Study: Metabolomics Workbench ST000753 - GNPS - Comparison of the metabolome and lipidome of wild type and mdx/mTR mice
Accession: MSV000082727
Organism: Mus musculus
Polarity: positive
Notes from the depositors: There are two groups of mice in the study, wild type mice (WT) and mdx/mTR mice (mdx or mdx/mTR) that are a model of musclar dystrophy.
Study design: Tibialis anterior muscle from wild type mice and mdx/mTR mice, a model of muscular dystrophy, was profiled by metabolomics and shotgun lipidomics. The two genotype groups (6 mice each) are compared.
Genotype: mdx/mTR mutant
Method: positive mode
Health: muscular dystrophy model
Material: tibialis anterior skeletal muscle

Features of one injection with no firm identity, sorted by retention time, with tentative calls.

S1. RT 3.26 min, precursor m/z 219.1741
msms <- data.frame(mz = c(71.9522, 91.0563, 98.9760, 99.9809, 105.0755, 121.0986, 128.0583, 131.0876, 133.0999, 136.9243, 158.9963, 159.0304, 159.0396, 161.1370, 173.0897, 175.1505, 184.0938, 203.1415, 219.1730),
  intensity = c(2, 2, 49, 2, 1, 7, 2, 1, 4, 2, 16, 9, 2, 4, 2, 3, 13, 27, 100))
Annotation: Best ion formula, uncertain: C15H23O+. This scan alone may not settle the call.

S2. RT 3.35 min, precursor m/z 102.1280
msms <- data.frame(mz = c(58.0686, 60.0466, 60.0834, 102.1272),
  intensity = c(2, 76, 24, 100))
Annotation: Best ion formula, uncertain: C6H16N+.

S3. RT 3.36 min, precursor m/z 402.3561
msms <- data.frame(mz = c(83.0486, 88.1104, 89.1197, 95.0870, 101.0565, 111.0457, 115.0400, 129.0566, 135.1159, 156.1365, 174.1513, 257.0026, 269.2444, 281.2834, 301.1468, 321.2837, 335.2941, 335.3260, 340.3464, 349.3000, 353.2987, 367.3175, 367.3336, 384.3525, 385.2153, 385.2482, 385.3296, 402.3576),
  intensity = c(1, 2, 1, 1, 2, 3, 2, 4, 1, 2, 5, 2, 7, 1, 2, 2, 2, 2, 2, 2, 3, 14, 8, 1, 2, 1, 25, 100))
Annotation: Precursor loses NH3 to 385.3296, H2O + NH3 to 367.3175. Small ions: 115.0400 C5H7O3+. No confident formula. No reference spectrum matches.

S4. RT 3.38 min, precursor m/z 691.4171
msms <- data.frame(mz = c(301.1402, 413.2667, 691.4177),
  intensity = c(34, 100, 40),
  ann = c("C16H22NaO4+", NA, "precursor"))
Annotation: Best ion formula, uncertain: C40H60NaO8+. Confidence 0.81.

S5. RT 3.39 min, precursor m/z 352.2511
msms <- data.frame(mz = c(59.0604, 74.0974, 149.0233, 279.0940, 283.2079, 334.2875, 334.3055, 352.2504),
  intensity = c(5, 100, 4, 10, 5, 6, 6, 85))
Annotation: Small ions: 74.0974 C4H12N+. Ranked ion formulas (unconfirmed): C17H38NO4S+, score 0.34. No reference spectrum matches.

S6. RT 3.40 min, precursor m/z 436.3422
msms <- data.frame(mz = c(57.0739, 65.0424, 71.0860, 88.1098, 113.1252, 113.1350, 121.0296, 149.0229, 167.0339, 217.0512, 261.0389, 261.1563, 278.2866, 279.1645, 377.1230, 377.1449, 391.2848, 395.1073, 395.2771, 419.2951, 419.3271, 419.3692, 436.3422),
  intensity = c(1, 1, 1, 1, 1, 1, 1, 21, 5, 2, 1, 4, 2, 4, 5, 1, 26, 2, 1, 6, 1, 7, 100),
  ann = c(NA, NA, "C5H11+", NA, NA, NA, NA, "C8H5O3+", "C8H7O4+", NA, NA, NA, NA, NA, NA, NA, "C24H39O4+ loss of C2H7N", NA, NA, NA, NA, NA, "precursor"))
Annotation: Best ion formula, uncertain: C26H46NO4+. This scan alone may not settle the call. Confidence 0.72.

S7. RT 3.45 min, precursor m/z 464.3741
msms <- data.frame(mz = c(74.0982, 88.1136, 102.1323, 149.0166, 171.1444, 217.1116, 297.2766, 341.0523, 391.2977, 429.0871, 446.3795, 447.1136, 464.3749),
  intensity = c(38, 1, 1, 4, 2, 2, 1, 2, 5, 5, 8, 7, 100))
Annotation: Best ion formula, uncertain: C28H50NO4+. This scan alone may not settle the call.

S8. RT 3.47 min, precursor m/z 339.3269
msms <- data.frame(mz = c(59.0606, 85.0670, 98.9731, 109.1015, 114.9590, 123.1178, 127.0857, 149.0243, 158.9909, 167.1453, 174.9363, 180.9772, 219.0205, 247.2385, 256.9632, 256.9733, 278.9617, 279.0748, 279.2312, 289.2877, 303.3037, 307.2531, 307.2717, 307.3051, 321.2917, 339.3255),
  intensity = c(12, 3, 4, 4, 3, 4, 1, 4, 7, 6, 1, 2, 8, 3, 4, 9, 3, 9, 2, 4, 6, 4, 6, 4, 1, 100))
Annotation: Best ion formula, uncertain: C22H43O2+.

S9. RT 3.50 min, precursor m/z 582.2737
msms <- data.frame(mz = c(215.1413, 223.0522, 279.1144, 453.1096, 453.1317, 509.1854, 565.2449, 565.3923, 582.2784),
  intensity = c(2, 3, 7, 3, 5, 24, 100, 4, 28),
  ann = c(NA, NA, "C15H20O3P+", NA, NA, "C25H35O7P2+ loss of C4H11N", "C29H43O7P2+ loss of NH3", NA, "precursor"))
Annotation: Best ion formula, uncertain: C29H46NO7P2+. Confidence 0.59.

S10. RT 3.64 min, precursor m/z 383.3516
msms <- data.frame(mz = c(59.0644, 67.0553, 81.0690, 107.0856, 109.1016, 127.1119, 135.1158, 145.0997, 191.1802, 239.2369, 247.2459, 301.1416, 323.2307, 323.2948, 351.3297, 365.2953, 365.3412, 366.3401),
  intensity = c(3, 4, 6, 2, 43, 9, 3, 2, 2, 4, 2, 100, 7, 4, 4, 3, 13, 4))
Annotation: Best ion formula, uncertain: C24H47O3+.

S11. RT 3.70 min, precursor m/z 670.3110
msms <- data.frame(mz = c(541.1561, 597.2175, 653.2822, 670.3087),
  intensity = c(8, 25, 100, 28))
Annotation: Precursor loses NH3 to 653.2822. Ranked ion formulas (unconfirmed): C36H43F3N3O6+, score 0.11; C36H45N3NaO8+, score 0.11. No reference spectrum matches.

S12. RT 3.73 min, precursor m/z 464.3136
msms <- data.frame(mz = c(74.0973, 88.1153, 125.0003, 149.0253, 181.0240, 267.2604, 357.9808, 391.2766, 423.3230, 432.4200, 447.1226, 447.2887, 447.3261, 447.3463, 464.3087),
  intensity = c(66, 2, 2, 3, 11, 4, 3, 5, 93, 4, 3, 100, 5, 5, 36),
  ann = c("C4H12N+", NA, NA, NA, NA, NA, NA, NA, NA, NA, NA, "C23H44O6P+ loss of NH3", NA, NA, "precursor"))
Annotation: Best ion formula, uncertain: C23H47NO6P+. This spectrum alone may not be enough to confirm it. Confidence 0.58.

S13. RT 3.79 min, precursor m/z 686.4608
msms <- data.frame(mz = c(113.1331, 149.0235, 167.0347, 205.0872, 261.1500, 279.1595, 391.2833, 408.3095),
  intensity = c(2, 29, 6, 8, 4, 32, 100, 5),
  ann = c(NA, "C8H5O3+", "C8H7O4+", "C12H13O3+", NA, "C16H23O4+", "C24H39O4+", "C24H42NO4+"))
Annotation: Best ion formula, uncertain: C40H64NO8+. Another ion of the same compound would help confirm this. Confidence 0.54.

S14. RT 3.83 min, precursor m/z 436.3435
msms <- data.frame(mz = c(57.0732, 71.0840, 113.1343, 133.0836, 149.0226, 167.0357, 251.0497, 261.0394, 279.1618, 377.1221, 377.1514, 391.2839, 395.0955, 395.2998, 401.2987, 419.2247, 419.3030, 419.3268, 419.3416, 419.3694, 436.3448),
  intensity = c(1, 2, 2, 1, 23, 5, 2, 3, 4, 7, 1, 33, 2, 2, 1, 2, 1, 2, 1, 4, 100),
  ann = c(NA, NA, NA, NA, "C8H5O3+", NA, NA, NA, NA, NA, NA, "C24H39O4+ loss of C2H7N", NA, NA, NA, NA, NA, NA, NA, NA, "precursor"))
Annotation: Likely formula C26H42O4 ([M+NH4]+, ion C26H46NO4+). Likely class: Benzene and substituted derivatives. This scan alone may not settle the call. Confidence 0.81.

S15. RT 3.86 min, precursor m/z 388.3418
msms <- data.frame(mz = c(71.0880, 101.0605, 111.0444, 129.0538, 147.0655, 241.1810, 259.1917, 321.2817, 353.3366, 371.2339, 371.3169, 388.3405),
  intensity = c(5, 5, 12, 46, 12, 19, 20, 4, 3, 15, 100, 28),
  ann = c(NA, "C5H9O2+", "C6H7O2+", "C6H9O3+", "C6H11O4+", NA, "C14H27O4+ loss of C8H19N", NA, NA, NA, "C22H43O4+ loss of NH3", "precursor"))
Annotation: Likely Di(2-ethylhexyl) adipate, CCCCC(CC)COC(=O)CCCCC(=O)OCC(CC)CCCC (C22H42O4, [M+NH4]+). Likely class: Fatty Acyls. Confidence 0.84.
Chance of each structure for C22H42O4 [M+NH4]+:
Di(2-ethylhexyl) adipate, CCCCC(CC)COC(=O)CCCCC(=O)OCC(CC)CCCC, p=84%
Dioctyl adipate, CCCCCCCCOC(=O)CCCCC(=O)OCCCCCCCC, p=7%
none of these, p=9%

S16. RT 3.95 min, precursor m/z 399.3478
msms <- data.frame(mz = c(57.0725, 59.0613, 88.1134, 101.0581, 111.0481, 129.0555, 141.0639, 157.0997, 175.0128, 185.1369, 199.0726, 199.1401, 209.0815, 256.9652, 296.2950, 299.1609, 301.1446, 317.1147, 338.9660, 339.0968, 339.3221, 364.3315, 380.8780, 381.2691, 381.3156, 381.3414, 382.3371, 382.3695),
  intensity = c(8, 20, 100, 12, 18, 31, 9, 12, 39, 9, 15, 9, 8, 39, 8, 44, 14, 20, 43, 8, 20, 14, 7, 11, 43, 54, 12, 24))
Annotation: Best ion formula, uncertain: C24H47O4+. This scan alone may not settle the call.

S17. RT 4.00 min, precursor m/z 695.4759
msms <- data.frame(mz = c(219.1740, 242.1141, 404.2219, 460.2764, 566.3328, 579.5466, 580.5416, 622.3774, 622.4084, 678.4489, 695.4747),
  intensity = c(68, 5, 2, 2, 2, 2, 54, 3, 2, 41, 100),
  ann = c("C15H23O+", "C10H16N3O4+", NA, NA, NA, NA, NA, NA, NA, "C40H60N3O6+ loss of NH3", "precursor"))
Annotation: Best ion formula, uncertain: C40H63N4O6+. Confidence 0.67.

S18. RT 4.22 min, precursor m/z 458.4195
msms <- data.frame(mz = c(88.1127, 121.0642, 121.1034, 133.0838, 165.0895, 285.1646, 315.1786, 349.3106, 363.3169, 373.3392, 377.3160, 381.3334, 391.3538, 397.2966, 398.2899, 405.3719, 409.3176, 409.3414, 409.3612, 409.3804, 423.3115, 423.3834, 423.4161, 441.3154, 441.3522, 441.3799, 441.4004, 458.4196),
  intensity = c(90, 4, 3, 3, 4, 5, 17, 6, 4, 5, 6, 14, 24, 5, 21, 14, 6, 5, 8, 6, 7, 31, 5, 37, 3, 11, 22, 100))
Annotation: Best ion formula, uncertain: C27H56NO4+. This scan alone may not settle the call.

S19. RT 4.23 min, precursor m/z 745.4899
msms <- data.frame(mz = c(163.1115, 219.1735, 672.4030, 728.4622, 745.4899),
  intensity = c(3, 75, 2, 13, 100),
  ann = c(NA, NA, NA, "C44H62N3O6+ loss of NH3", "precursor"))
Annotation: [M+NH4]+ of C44H61N3O6; best candidate, uncertain: CC(C)(C)c1cc(Cn2c(=O)n(Cc3cc(C(C)(C)C)c(O)c(C(C)(C)C)c3)c(=O)n(Cc3cc(C(C)(C)C)c(O)c(C(C)(C)C)c3)c2=O)ccc1O. Likely class: Benzene and substituted derivatives. Confidence 0.67.
Chance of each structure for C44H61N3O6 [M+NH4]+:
CC(C)(C)c1cc(Cn2c(=O)n(Cc3cc(C(C)(C)C)c(O)c(C(C)(C)C)c3)c(=O)n(Cc3cc(C(C)(C)C)c(O)c(C(C)(C)C)c3)c2=O)ccc1O, p=67%
none of these, p=33%
